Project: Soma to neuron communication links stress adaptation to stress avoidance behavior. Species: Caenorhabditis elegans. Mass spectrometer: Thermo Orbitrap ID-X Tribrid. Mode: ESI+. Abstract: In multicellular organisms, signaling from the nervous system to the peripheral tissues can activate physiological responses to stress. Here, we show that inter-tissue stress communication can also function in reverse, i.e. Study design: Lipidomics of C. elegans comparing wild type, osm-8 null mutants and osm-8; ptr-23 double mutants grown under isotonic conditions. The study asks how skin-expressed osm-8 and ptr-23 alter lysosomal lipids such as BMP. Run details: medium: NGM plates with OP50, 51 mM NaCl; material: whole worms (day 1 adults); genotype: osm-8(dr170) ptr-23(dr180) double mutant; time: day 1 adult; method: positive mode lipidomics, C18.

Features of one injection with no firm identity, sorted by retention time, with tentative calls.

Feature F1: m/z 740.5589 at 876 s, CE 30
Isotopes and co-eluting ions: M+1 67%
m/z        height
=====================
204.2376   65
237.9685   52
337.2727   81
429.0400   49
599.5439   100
The ion is C42H79NO7P+.

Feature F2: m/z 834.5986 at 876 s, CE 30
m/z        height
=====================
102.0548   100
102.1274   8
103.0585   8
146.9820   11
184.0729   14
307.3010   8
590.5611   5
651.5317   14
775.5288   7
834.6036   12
Small ions: 102.1274 C6H16N+, 102.0548 C4H8NO2+. Formula: undetermined. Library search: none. The spectrum may be mixed.

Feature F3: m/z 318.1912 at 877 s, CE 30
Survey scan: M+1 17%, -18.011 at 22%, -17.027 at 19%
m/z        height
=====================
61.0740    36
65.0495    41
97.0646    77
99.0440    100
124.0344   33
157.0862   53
Ion formula probably C15H28NO6+. This scan alone may not settle the call. Confidence 0.74.
Annotated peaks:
  157.0862 = C8H13O3+ (loss of C7H15NO3)
  99.0440 = C5H7O2+
  97.0646 = C6H9O+

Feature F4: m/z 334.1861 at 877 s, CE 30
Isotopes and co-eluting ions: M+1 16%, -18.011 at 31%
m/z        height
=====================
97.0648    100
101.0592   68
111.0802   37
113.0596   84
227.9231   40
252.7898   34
C15H28NO7+; most likely C15H24O7 as [M+NH4]+. No structure assigned. Confidence 0.75.
Annotated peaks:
  113.0596 = C6H9O2+
  111.0802 = C7H11O+
  101.0592 = C5H9O2+
  97.0648 = C6H9O+

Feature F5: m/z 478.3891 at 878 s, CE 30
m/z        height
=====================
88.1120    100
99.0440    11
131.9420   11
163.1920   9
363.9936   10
Ion formula probably C29H52NO4+. Likely class: Steroids and steroid derivatives. Confidence 0.80. The spectrum may be mixed.
Annotated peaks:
  99.0440 = C5H7O2+
  88.1120 = C5H14N+

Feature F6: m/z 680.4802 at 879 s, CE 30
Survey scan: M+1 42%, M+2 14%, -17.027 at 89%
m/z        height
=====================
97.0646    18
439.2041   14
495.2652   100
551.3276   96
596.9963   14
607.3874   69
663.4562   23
[M+NH4]+ of C42H63O4P; best candidate, uncertain: Tris(2,4-di-tert-butylphenyl)phosphate, CC(C)(C)c1ccc(OP(=O)(Oc2ccc(C(C)(C)C)cc2C(C)(C)C)Oc2ccc(C(C)(C)C)cc2C(C)(C)C)c(C(C)(C)C)c1. Confidence 0.69.
Candidates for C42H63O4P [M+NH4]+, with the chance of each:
  Tris(2,4-di-tert-butylphenyl)phosphate, CC(C)(C)c1ccc(OP(=O)(Oc2ccc(C(C)(C)C)cc2C(C)(C)C)Oc2ccc(C(C)(C)C)cc2C(C)(C)C)c(C(C)(C)C)c1, p=69%
  tris(3,5-ditert-butylphenyl) phosphate, CC(C)(C)c1cc(OP(=O)(Oc2cc(C(C)(C)C)cc(C(C)(C)C)c2)Oc2cc(C(C)(C)C)cc(C(C)(C)C)c2)cc(C(C)(C)C)c1, p=4%
  other, p=27%
Annotated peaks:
  551.3276 = C34H48O4P+ (loss of C8H19N)
  495.2652 = C30H40O4P+ (loss of C12H27N)
  97.0646 = C6H9O+

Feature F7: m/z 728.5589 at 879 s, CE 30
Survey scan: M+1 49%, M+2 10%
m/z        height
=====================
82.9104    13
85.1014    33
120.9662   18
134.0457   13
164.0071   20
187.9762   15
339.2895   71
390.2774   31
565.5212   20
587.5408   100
The ion is C41H79NO7P+.

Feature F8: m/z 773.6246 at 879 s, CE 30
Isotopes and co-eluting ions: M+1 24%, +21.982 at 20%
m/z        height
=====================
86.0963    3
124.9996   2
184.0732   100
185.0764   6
Likely the lipid PC O-36:2 (C44H86NO7P, [M+H]+). The selected precursor is its M+1 isotope peak. Confidence 0.80.

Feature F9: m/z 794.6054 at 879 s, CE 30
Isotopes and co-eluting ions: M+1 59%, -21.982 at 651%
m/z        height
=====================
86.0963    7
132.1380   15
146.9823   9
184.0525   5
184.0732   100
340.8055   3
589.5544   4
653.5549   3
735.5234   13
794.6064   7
C46H85NO7P+; most likely C46H84NO7P as [M+H]+. No structure assigned. Confidence 0.95.
Annotated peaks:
  794.6064 = precursor
  589.5544 = C39H73O3+
  184.0732 = C5H15NO4P+
  132.1380 = C7H18NO+
  86.0963 = C5H12N+

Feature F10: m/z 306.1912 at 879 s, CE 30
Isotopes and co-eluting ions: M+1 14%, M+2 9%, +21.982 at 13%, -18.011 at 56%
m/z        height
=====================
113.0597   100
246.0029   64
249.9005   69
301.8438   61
Ion formula probably C14H28NO6+. This scan alone may not settle the call. Much of the strong signal is not assigned to this ion.

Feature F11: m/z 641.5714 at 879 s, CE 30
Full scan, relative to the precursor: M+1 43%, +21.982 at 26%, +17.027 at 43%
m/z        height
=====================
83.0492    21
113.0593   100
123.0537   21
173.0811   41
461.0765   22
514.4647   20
Small ions: 113.0593 C6H9O2+, 83.0492 C5H7O+. Formula: undetermined. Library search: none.

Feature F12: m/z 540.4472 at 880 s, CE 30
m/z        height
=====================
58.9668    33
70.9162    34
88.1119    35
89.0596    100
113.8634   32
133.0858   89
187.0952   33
Ion formula probably C28H62NO8+. This scan alone may not settle the call. Confidence 0.70. The spectrum may be mixed.
Annotated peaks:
  187.0952 = C9H15O4+

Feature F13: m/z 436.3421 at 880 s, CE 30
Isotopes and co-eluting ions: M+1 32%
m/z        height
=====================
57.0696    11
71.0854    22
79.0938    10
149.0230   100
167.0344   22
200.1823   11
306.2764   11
C26H46NO4+; most likely C26H42O4 as [M+NH4]+. No structure assigned. Confidence 0.91.
Candidates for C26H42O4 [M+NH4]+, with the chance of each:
  Dinonyl phthalate, CCCCCCCCCOC(=O)c1ccccc1C(=O)OCCCCCCCCC, p=11%
  Octyl decyl phthalate, CCCCCCCCCCOC(=O)c1ccccc1C(=O)OCCCCCCCC, p=5%
  1-O-heptyl 2-O-undecyl benzene-1,2-dicarboxylate, CCCCCCCCCCCOC(=O)c1ccccc1C(=O)OCCCCCCC, p=4%
  bis(2-ethylheptyl) benzene-1,2-dicarboxylate, CCCCCC(CC)COC(=O)c1ccccc1C(=O)OCC(CC)CCCCC, p=3%
  other, p=77%
Annotated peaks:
  167.0344 = C8H7O4+
  149.0230 = C8H5O3+
  71.0854 = C5H11+
  57.0696 = C4H9+

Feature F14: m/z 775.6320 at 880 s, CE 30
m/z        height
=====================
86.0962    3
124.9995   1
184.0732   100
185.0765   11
Likely the lipid SM 38:1;O3 (C43H88N2O7P, [M]+). Confidence 0.85. The spectrum may be mixed.
Annotated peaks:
  184.0732 = C5H15NO4P+

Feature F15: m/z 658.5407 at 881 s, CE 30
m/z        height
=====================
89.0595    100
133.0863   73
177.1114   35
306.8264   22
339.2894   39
C41H72NO5+; most likely C41H68O5 as [M+NH4]+. No structure assigned. Confidence 0.84. The spectrum may be mixed.
Annotated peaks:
  339.2894 = C21H39O3+

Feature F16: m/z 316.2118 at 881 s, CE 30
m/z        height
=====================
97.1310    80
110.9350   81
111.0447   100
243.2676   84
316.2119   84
Ion formula probably C16H30NO5+. This scan alone may not settle the call. Much of the strong signal is not assigned to this ion. The spectrum may be mixed.

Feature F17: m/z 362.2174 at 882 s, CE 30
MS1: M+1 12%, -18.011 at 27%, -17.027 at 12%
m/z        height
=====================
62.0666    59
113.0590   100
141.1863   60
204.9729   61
Ion formula probably C17H32NO7+. This scan alone may not settle the call. Much of the strong signal is not assigned to this ion.

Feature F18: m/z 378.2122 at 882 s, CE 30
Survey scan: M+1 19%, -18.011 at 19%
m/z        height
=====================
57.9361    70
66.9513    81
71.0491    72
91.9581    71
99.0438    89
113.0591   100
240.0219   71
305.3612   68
Ion formula probably C17H32NO8+. This scan alone may not settle the call. Much of the strong signal is not assigned to this ion.

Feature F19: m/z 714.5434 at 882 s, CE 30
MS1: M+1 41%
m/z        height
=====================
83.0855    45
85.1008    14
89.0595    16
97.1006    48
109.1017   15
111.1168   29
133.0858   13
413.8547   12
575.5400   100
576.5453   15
Ion formula probably C40H77NO7P+. Another ion of the same compound would help confirm this. Confidence 0.82.
Annotated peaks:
  575.5400 = C38H71O3+ (loss of C2H6NO4P)
  111.1168 = C8H15+
  109.1017 = C8H13+
  97.1006 = C7H13+
  85.1008 = C6H13+
  83.0855 = C6H11+

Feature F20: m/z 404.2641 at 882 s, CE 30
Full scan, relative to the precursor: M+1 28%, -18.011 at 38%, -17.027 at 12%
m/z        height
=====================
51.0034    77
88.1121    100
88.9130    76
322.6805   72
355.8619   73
Ion formula probably C20H38NO7+. This scan alone may not settle the call. Much of the strong signal is not assigned to this ion.

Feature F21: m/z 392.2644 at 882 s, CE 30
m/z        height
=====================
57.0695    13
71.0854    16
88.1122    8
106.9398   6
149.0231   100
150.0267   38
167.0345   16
Ion formula probably C19H38NO7+. The call may need more than this one scan. Confidence 0.59. The spectrum may be mixed.
Annotated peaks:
  167.0345 = C8H7O4+
  149.0231 = C8H5O3+
  71.0854 = C5H11+
  57.0695 = C4H9+

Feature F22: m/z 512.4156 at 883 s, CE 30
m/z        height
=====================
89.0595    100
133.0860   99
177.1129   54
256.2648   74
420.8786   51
C26H58NO8+; most likely C26H54O8 as [M+NH4]+. No structure assigned. Confidence 0.72. The spectrum may be mixed.
Candidates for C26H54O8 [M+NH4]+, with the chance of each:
  Dodecylheptaglycol, CCCCCCCCCCCCOCCOCCOCCOCCOCCOCCOCCO, p=26%
  other, p=74%
Annotated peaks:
  133.0860 = C6H13O3+
  89.0595 = C4H9O2+

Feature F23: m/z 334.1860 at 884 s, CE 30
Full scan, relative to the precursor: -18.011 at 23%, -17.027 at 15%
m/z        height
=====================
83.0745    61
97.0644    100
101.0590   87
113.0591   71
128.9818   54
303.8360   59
The ion is C15H28NO7+. This scan alone may not settle the call. Confidence 0.94.
Annotated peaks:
  128.9818 = C4HO5+
  113.0591 = C6H9O2+
  101.0590 = C5H9O2+
  97.0644 = C6H9O+

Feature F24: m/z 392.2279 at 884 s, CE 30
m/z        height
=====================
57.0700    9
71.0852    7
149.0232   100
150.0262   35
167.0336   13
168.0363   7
Ion formula probably C18H34NO8+. The call may need more than this one scan. Confidence 0.73. The spectrum may be mixed.
Annotated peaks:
  167.0336 = C8H7O4+
  149.0232 = C8H5O3+
  71.0852 = C5H11+
  57.0700 = C4H9+

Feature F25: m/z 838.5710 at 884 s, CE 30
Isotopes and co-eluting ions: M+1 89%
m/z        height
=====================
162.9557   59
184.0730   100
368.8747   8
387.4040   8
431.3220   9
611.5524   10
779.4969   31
Ion formula probably C45H86KNO8P+. Another ion of the same compound would help confirm this. Confidence 0.52.
Annotated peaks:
  779.4969 = C42H77KO8P+ (loss of C3H9N)
  162.9557 = C2H5KO4P+

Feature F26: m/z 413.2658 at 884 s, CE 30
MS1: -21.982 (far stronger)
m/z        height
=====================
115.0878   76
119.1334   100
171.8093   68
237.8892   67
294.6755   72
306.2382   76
Ion formula probably C24H38NaO4+. This scan alone may not settle the call. Much of the strong signal is not assigned to this ion.

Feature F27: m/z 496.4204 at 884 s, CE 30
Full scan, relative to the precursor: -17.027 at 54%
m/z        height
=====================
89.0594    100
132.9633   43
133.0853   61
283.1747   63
Ion formula probably C26H58NO7+. Confidence 0.62.
Candidates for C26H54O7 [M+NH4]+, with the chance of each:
  3,6,9,12,15,18-Hexaoxadotriacontan-1-ol, CCCCCCCCCCCCCCOCCOCCOCCOCCOCCOCCO, p=26%
  other, p=74%
Annotated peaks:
  283.1747 = C12H27O7+

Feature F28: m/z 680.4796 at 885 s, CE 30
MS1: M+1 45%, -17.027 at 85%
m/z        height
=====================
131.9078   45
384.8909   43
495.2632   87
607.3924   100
Ion formula probably C42H67NO4P+.

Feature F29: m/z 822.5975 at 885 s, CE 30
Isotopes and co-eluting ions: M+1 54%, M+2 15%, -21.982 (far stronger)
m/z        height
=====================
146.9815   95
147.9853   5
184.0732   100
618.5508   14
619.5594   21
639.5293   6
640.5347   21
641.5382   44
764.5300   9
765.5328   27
Ion formula probably C45H86NNaO8P+. Confidence 0.55.
Annotated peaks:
  146.9815 = C2H5NaO4P+

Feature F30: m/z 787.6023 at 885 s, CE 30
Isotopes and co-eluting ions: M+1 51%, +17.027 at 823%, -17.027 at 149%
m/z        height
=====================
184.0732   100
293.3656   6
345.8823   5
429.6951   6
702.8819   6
The ion is C44H85NO8P+. The selected precursor is its M+1 isotope peak. Confidence 0.97.
